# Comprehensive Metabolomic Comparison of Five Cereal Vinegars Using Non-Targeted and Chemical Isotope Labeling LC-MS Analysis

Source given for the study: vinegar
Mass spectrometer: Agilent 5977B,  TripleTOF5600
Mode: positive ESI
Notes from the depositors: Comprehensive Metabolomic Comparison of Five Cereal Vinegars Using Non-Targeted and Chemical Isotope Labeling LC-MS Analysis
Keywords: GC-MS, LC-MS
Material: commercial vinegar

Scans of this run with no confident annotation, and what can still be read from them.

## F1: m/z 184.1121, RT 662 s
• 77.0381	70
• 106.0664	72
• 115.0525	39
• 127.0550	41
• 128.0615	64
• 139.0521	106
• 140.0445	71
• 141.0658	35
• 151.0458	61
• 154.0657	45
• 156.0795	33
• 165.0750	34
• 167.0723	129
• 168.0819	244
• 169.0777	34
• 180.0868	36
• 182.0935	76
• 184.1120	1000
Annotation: Ion formula probably C13H14N+. This spectrum alone may not be enough to confirm it.

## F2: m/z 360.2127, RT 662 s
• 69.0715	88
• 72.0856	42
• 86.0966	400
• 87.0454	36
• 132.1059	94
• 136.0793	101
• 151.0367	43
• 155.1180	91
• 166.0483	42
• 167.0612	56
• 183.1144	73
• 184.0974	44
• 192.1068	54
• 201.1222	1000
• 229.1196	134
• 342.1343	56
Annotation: Composition C16H30N3O6+; not identified further. A better scan would help confirm this.

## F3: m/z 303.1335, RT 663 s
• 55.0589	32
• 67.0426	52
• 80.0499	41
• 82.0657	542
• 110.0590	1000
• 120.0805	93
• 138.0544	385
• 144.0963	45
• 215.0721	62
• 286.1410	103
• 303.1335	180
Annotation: C16H19N2O4+; most likely C16H18N2O4 as [M+H]+. No structure assigned.

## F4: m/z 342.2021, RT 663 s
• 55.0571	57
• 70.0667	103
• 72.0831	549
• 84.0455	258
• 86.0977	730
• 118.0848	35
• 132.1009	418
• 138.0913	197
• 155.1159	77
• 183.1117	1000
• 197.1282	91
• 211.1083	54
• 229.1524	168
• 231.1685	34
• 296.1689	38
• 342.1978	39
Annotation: Ion formula probably C16H28N3O5+. Another ion of the same compound would help confirm this.

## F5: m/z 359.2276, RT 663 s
• 55.0565	41
• 70.0700	63
• 72.0811	430 = C4H10N+
• 84.0446	265 = C4H6NO+
• 86.0984	683
• 132.1030	889 = C6H14NO2+
• 138.0928	193
• 143.1165	155
• 171.0714	39
• 183.1128	1000 = C9H15N2O2+ (C7H16N2O3 lost)
• 189.1078	55
• 211.1114	159
• 228.1091	60
• 259.0981	64
• 341.1011	37
• 341.1989	55
• 342.1965	102
• 342.2054	37
Annotation: C16H31N4O5+; most likely C16H30N4O5 as [M+H]+. No structure assigned. Confidence 0.84.
Possible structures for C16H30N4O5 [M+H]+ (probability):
  Leu-Asn-Ile, CCC(C)C(NC(=O)C(CC(N)=O)NC(=O)C(N)CC(C)C)C(=O)O, p=0.11
  Val-Gln-Leu, CC(C)CC(NC(=O)C(CCC(N)=O)NC(=O)C(N)C(C)C)C(=O)O, p=0.07
  not listed, p=0.82

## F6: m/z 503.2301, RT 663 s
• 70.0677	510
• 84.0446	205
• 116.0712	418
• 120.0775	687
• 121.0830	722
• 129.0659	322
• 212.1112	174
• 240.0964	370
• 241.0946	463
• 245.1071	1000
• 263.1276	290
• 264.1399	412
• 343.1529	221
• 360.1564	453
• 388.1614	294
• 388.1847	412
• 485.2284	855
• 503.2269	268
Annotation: C24H32N5O7+; most likely C24H31N5O7 as [M+H]+. No structure assigned. What was isolated is the M+1 isotope of that ion. Confidence 0.78.

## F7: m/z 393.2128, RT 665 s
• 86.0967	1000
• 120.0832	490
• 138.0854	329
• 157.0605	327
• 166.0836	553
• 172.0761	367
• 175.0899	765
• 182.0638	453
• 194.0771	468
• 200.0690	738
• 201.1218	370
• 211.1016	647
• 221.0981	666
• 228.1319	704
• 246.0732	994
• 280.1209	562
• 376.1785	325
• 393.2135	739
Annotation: By mass alone: 157.0605 C6H9N2O3+, 86.0967 C5H12N+.

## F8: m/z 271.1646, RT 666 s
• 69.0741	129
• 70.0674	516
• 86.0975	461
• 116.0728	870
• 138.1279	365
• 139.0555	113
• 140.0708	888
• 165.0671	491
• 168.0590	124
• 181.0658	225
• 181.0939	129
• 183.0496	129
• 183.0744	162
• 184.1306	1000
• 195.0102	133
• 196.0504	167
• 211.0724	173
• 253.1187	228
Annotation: C13H23N2O4+; most likely C13H22N2O4 as [M+H]+. No structure assigned. Much of the strong signal is not assigned to this ion.

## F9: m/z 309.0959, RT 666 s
• 89.0395	149 = C7H5+
• 97.0309	35
• 117.0329	285 = C8H5O+ (C7H12O6 lost)
• 133.0728	31
• 134.0376	147
• 145.0274	762
• 149.0592	59 = C9H9O2+ (C6H8O5 lost)
• 177.0562	1000 = C10H9O3+ (C5H8O4 lost)
• 263.1860	43
Annotation: C15H17O7+; most likely C15H16O7 as [M+H]+. No structure assigned. Class: Cinnamic acids and derivatives. Confidence 0.86.

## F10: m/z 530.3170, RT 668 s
• 70.0652	144 = C4H8N+
• 86.0967	83 = C5H12N+
• 157.0942	75
• 171.0799	49 = C12H11O+
• 185.0912	108
• 187.1454	39
• 197.1287	124 = C10H17N2O2+
• 227.1297	56
• 229.1514	1000
• 284.1480	69
• 298.1725	147 = C9H24N5O6+
• 316.1863	346 = C14H26N3O5+
• 399.2156	35
• 494.3013	165 = C24H40N5O6+ (2 H2O lost)
• 512.3123	36
• 530.3195	410 = C24H44N5O8+ (precursor)
Annotation: Ion formula probably C24H44N5O8+. Confidence 0.51.

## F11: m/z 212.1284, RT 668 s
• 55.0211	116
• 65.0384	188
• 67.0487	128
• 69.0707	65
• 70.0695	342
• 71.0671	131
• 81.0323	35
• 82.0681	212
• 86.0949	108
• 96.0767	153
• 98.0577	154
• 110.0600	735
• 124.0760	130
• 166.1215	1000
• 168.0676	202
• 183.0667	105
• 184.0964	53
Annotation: Composition C11H18NO3+; not identified further. A better scan would help confirm this.

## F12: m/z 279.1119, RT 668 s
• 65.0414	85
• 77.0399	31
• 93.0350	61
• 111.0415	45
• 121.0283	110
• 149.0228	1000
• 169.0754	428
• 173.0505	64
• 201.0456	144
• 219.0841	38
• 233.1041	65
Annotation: Candidate ion formulas, none certain: C9H19N4O4S+, score 0.23.

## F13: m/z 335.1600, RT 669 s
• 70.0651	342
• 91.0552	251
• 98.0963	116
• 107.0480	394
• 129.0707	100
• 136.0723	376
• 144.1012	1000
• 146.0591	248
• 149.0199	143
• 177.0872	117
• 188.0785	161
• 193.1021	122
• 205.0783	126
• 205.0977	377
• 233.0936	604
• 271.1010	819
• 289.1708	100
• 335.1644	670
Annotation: By mass alone: 129.0707 C10H9+, 98.0963 C6H12N+, 91.0552 C7H7+, 70.0651 C4H8N+.

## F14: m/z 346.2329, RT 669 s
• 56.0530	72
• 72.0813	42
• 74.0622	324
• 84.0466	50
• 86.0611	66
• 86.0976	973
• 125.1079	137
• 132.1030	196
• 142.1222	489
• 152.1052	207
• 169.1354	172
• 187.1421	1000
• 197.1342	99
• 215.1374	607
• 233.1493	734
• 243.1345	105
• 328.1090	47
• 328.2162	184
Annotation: By mass alone: 132.1030 C6H14NO2+, 125.1079 C7H13N2+, 86.0976 C5H12N+, 86.0611 C4H8NO+.

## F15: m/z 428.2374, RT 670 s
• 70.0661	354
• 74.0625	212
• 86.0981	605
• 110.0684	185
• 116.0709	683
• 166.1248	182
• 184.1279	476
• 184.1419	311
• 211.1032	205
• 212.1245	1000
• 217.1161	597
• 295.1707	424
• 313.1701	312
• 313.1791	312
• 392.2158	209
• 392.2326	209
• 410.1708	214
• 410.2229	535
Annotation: By mass alone: 116.0709 C5H10NO2+, 70.0661 C4H8N+.

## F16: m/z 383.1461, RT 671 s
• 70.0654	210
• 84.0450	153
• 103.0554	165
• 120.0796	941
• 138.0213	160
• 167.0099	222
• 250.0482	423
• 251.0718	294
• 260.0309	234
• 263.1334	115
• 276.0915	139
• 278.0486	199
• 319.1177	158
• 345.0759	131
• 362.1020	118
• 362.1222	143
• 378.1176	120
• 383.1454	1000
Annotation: By mass alone: 103.0554 C8H7+, 84.0450 C4H6NO+, 70.0654 C4H8N+.

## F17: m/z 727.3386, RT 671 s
• 70.0674	30
• 240.0977	103 = C10H14N3O4+
• 263.1389	442 = C14H19N2O3+
• 351.1332	30
• 360.1913	1000
• 368.1562	235
• 465.2082	109
• 470.2365	31
• 488.2473	59
• 727.3420	264 = C34H47N8O10+ (precursor)
Annotation: Ion formula probably C34H47N8O10+. Another ion of the same compound would help confirm this. Confidence 0.75.

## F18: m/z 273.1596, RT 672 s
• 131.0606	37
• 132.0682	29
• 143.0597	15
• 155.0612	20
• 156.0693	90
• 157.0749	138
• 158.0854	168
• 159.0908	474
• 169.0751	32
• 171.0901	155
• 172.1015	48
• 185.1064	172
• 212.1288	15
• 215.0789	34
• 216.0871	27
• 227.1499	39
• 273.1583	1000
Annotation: Ion formula probably C16H21N2O2+. A better scan would help confirm this.

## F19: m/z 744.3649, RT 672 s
• 240.0939	92 = C5H14N5O6+
• 263.1368	222
• 360.1923	1000
• 368.1548	148
• 488.2512	35
• 612.2721	32
• 727.3054	111
• 727.3411	337 = C34H47N8O10+ (NH3 lost)
Annotation: C34H50N9O10+; most likely C34H49N9O10 as [M+H]+. No structure assigned. Confidence 0.75.
Possible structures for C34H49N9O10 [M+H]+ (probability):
  NC(=O)CCC(N)C(=O)NC(CCC(N)=O)C(=O)NC(CCC(N)=O)C(=O)N1CCCC1C(=O)N1CCCC1C(=O)NC(Cc1ccccc1)C(=O)O, p=0.15
  NC(=O)CCC(N)C(=O)NC(CCC(N)=O)C(=O)NC(CCC(N)=O)C(=O)N1CCCC1C(=O)NC(Cc1ccccc1)C(=O)N1CCCC1C(=O)O, p=0.04
  not listed, p=0.81

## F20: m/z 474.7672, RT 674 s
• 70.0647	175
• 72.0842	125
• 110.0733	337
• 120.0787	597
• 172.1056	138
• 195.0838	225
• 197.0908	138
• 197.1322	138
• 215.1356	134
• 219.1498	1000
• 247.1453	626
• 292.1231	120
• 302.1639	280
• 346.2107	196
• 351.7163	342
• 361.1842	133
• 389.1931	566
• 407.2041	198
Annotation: By mass alone: 70.0647 C4H8N+.

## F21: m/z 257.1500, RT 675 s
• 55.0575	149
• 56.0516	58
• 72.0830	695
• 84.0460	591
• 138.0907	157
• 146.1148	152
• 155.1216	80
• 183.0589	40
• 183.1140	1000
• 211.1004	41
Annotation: Ion formula probably C12H21N2O4+. This spectrum alone may not be enough to confirm it. Much of the strong signal is not assigned to this ion.

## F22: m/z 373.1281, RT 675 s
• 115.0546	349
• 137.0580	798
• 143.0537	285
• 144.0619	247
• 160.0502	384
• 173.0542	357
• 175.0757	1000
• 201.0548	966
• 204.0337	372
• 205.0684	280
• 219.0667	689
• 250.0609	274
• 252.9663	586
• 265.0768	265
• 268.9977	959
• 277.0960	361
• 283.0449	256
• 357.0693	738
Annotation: Ion formula probably C20H21O7+. A better scan would help confirm this. Much of the strong signal is not assigned to this ion.

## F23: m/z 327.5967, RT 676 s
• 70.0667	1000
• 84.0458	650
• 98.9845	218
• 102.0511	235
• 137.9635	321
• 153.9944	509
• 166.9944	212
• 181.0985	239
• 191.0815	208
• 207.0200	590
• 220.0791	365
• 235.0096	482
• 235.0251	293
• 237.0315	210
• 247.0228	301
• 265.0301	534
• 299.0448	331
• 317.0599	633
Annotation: Unassigned.

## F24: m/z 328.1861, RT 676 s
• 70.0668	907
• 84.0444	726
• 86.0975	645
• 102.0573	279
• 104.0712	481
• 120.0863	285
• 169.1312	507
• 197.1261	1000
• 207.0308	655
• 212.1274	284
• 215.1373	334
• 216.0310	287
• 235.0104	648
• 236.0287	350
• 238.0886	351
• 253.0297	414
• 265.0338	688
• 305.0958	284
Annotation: Ion formula probably C15H26N3O5+. Much of the strong signal is not assigned to this ion.

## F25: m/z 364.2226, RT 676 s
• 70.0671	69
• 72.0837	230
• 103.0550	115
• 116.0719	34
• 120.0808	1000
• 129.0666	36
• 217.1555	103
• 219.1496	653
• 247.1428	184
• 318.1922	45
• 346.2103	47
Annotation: Candidate ion formulas, none certain: C19H30N3O4+, score 0.77. Top candidate: [M+H]+ of C19H29N3O4. Assuming C19H30N3O4+: peaks explained: 219.1496 C13H19N2O+, 217.1555 C10H21N2O3+, 120.0808 C8H10N+, 103.0550 C8H7+.
